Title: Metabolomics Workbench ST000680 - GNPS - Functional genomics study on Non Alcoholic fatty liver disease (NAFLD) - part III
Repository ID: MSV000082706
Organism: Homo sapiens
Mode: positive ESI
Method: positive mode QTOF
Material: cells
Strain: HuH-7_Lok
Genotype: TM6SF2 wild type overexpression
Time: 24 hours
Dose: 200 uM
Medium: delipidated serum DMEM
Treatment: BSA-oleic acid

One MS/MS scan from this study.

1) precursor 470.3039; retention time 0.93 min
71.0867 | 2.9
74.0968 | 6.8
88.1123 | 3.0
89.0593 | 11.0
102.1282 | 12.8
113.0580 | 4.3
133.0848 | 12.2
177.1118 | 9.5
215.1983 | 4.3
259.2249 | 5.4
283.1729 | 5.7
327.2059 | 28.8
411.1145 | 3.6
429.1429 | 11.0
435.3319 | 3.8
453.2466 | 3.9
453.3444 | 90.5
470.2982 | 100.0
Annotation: Low-mass fragments fit 102.1282 C6H16N+, 89.0593 C4H9O2+, 74.0968 C4H12N+.
